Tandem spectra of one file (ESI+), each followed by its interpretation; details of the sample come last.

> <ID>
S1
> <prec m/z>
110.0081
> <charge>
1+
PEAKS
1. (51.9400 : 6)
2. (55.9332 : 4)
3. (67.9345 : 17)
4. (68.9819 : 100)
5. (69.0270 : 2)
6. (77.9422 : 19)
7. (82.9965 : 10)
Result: Reads as inorganic or metal-containing ion. A better scan would help confirm this. (p = 0.78). Eluted at 11.2 min.

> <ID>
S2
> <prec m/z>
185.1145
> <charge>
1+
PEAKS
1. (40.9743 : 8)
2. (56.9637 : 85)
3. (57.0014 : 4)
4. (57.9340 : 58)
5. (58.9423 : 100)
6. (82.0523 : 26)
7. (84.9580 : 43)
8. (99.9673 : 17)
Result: Reads as inorganic or metal-containing ion. A better scan would help confirm this. (p = 0.78). Eluted at 11.1 min.

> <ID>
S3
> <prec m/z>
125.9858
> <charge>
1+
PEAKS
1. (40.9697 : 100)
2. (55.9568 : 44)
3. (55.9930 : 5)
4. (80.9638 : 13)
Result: Reads as inorganic or metal-containing ion. (p = 0.65). Eluted at 11.0 min.

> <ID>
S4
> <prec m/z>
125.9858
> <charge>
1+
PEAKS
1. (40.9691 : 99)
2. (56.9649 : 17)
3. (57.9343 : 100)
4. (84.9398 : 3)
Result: Reads as inorganic or metal-containing ion. (p = 0.65). Eluted at 11.1 min.

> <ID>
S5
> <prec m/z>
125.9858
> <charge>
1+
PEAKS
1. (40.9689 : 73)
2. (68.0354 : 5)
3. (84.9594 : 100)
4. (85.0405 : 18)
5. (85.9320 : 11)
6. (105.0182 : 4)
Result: Reads as inorganic or metal-containing ion. (p = 0.80). Eluted at 11.2 min.

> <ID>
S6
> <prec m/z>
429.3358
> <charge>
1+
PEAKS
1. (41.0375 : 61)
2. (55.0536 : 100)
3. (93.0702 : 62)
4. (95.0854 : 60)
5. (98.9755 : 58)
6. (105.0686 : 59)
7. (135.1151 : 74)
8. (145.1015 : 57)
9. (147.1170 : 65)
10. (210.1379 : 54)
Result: The ion is C28H45O3+. Eluted at 11.3 min.

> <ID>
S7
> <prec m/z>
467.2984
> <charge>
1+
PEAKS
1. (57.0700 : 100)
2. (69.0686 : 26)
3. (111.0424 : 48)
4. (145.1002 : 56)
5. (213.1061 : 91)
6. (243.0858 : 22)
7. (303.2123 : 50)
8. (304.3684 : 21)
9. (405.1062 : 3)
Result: The ion is C24H44NaO7+. Another ion of the same compound would help confirm this. Eluted at 11.3 min.

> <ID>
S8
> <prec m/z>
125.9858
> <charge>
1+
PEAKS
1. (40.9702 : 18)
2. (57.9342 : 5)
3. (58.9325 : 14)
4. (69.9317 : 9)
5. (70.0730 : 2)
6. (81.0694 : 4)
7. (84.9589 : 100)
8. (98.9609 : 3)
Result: Reads as inorganic or metal-containing ion. (p = 0.80). Eluted at 11.4 min.

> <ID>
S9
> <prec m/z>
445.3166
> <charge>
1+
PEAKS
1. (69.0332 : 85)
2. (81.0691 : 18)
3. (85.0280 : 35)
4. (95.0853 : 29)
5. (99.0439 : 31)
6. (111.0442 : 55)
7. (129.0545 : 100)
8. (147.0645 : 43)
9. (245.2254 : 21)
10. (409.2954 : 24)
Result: Tentatively the lipid FA 18:2 ester of mannitol (C24H44O7, [M+H]+). (p = 0.50). Eluted at 11.3 min.
Peaks:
m/z 69.0332 C4H5O+
m/z 81.0691 C6H9+
m/z 85.0280 C4H5O2+
m/z 95.0853 C7H11+
m/z 99.0439 C5H7O2+
m/z 111.0442 C6H7O2+
m/z 129.0545 C6H9O3+
m/z 147.0645 C6H11O4+
m/z 409.2954 C24H41O5+ loss of 2 H2O

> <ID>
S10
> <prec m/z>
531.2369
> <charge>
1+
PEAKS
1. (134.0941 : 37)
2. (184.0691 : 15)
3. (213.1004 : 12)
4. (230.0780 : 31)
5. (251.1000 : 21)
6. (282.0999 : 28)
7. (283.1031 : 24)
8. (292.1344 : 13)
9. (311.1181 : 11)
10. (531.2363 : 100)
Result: Best ion formula, uncertain: C31H32N4NaO3+. A better scan would help confirm this. (p = 0.72). Eluted at 11.0 min.
Structure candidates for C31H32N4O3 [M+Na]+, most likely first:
Miyakamide A1, CC(=O)NC(Cc1ccccc1)C(=O)N(C)C(Cc1ccccc1)C(=O)NC=Cc1c[nH]c2ccccc12 0.27
something else 0.73
Peaks:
m/z 134.0941 C7H13NNa+
m/z 184.0691 C5H11N3NaO3+
m/z 213.1004 C11H14N2NaO+
m/z 230.0780 C11H13NNaO3+
m/z 282.0999 C17H13N3Na+
m/z 283.1031 C14H16N2NaO3+
m/z 311.1181 C21H15N2O+
m/z 531.2363 C31H32N4NaO3+ precursor

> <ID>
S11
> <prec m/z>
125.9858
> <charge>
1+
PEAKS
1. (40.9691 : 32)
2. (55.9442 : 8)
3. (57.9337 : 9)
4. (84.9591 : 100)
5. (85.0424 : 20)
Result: Reads as inorganic or metal-containing ion. A better scan would help confirm this. (p = 0.78). Eluted at 11.3 min.

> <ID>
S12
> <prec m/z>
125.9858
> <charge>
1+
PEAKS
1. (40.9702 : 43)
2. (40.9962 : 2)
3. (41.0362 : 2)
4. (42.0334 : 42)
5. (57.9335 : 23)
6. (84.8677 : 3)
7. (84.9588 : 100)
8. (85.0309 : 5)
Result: Reads as inorganic or metal-containing ion. A better scan would help confirm this. (p = 0.78). Eluted at 11.4 min.

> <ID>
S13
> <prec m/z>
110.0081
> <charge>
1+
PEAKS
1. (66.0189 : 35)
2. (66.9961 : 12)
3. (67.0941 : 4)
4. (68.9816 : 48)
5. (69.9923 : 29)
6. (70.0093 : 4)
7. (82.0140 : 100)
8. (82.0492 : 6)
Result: Probably not a sample metabolite as such: magnesium adduct ion, MgC3H4NO2+. (p = 0.71). Eluted at 11.2 min.

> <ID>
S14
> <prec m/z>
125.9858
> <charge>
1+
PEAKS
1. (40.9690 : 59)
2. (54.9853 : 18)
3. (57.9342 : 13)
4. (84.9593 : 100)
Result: Reads as inorganic or metal-containing ion. A better scan would help confirm this. (p = 0.78). Eluted at 11.1 min.

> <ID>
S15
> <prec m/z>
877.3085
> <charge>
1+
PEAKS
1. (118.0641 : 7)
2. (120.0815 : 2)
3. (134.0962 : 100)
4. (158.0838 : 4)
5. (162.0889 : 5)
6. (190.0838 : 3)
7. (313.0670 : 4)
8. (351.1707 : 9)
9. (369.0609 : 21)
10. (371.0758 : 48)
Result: Low-mass fragments fit 134.0962 C9H12N+, 118.0641 C8H8N+. Eluted at 11.1 min.

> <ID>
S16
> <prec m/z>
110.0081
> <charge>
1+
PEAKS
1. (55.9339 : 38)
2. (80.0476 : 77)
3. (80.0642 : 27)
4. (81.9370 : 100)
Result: Reads as inorganic or metal-containing ion. A better scan would help confirm this. (p = 0.78). Eluted at 11.2 min.

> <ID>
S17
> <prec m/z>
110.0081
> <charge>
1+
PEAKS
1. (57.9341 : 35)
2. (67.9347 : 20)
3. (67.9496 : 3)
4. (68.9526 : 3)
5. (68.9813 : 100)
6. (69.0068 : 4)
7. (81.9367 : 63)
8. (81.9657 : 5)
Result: Reads as inorganic or metal-containing ion. A better scan would help confirm this. (p = 0.78). Eluted at 11.2 min.

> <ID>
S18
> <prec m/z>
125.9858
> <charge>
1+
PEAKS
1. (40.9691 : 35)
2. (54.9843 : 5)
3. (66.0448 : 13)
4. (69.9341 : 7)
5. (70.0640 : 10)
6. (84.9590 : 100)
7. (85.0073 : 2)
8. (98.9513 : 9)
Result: Reads as inorganic or metal-containing ion. (p = 0.80). Eluted at 11.1 min.

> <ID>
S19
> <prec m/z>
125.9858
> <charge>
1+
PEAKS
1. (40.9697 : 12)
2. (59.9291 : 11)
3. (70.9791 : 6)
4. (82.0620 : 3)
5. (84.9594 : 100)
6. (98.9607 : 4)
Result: Reads as inorganic or metal-containing ion. (p = 0.80). Eluted at 11.2 min.

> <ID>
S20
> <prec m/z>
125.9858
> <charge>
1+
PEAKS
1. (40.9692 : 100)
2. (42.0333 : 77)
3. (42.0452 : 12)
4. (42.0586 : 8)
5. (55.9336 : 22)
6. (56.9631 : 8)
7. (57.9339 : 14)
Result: Reads as inorganic or metal-containing ion. A better scan would help confirm this. (p = 0.76). Eluted at 11.1 min.

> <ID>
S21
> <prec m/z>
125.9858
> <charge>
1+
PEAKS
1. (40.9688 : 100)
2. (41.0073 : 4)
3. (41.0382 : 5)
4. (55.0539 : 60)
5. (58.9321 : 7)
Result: Reads as inorganic or metal-containing ion. A better scan would help confirm this. (p = 0.78). Eluted at 11.2 min.

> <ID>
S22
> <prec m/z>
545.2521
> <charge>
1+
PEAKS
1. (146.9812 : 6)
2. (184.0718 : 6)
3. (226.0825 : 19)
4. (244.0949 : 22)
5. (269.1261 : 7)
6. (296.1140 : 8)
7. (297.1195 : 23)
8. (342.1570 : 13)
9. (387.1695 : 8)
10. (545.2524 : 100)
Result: Not annotated. Eluted at 11.0 min.

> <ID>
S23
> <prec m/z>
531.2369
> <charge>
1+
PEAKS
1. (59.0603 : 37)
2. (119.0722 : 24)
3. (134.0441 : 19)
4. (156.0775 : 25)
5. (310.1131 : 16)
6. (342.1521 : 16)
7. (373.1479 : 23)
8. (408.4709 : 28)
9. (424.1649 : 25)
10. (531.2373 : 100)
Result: Best ion formula, uncertain: C31H32N4NaO3+. A better scan would help confirm this. (p = 0.66). Eluted at 11.1 min.
Structure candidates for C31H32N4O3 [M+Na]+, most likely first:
Miyakamide A1, CC(=O)NC(Cc1ccccc1)C(=O)N(C)C(Cc1ccccc1)C(=O)NC=Cc1c[nH]c2ccccc12 0.27
something else 0.73
Peaks:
m/z 59.0603 C2H7N2+
m/z 119.0722 C8H9N+•
m/z 156.0775 C9H11NNa+
m/z 531.2373 C31H32N4NaO3+ precursor

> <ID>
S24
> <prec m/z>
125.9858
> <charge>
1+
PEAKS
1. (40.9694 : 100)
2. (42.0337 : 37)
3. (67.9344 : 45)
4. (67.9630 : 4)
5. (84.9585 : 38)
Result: Reads as inorganic or metal-containing ion. (p = 0.80). Eluted at 11.3 min.

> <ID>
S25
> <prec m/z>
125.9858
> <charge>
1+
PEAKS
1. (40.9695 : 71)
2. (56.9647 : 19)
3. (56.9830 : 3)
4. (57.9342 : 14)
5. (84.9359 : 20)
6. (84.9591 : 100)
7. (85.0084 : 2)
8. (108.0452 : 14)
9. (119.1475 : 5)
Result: Reads as inorganic or metal-containing ion. A better scan would help confirm this. (p = 0.78). Eluted at 11.2 min.

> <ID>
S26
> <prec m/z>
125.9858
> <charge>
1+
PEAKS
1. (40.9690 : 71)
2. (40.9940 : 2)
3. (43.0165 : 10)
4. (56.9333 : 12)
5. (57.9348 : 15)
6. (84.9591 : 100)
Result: Reads as inorganic or metal-containing ion. A better scan would help confirm this. (p = 0.78). Eluted at 11.2 min.

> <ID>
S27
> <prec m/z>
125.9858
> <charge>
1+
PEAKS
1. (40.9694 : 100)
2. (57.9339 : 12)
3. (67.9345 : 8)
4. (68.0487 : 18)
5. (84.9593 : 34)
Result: Reads as inorganic or metal-containing ion. A better scan would help confirm this. (p = 0.78). Eluted at 11.2 min.

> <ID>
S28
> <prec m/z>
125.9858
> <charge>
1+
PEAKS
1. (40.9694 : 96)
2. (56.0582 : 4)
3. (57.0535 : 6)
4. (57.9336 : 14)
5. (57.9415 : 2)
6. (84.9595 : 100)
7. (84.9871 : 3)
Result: Reads as inorganic or metal-containing ion. A better scan would help confirm this. (p = 0.78). Eluted at 11.3 min.

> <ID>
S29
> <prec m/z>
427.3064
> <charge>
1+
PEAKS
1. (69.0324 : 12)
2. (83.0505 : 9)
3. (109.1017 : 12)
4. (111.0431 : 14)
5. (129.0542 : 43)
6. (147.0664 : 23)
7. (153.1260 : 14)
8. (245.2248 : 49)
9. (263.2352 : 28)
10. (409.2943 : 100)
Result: Ion C24H43O6+, likely [M+H]+ of C24H42O6; structure open. Likely class: Fatty Acyls. (p = 0.72). Eluted at 11.3 min.
Structure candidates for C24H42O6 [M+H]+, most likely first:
CCCCCC=CCC=CCCCCCCCC(=O)OCC(O)C1OCC(O)C1O 0.33
CCCCCCC(O)CC=CCCCCCCCC(=O)OC1COC2C(O)COC12 0.08
CCCCCC=CCC=CCCCCCCCC(=O)OC(CO)C1OCC(O)C1O 0.05
something else 0.54
Peaks:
m/z 69.0324 C4H5O+
m/z 109.1017 C8H13+
m/z 111.0431 C6H7O2+
m/z 129.0542 C6H9O3+
m/z 245.2248 C18H29+
m/z 263.2352 C18H31O+
m/z 409.2943 C24H41O5+ loss of H2O

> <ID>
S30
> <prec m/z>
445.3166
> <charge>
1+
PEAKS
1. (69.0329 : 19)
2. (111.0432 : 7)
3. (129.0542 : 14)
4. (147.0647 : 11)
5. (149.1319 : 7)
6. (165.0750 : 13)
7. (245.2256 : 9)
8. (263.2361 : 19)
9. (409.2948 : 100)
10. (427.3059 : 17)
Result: Ion C24H45O7+, likely [M+H]+ of C24H44O7; structure open. (p = 0.85). Eluted at 11.3 min.
Peaks:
m/z 69.0329 C4H5O+
m/z 111.0432 C6H7O2+
m/z 129.0542 C6H9O3+
m/z 147.0647 C6H11O4+
m/z 149.1319 C11H17+
m/z 165.0750 C6H13O5+
m/z 263.2361 C18H31O+
m/z 409.2948 C24H41O5+ loss of 2 H2O
m/z 427.3059 C24H43O6+ loss of H2O

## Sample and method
Organism: Aspergillus section Flavi
Instrument: Agilent Quadrupole Time-of-Flight LC/MS
Run details: medium: Czapek yeast agar (CYA); extract: isopropanol:ethyl acetate (1:3) with 1% formic acid; material: agar culture plugs; time: 7 days
Data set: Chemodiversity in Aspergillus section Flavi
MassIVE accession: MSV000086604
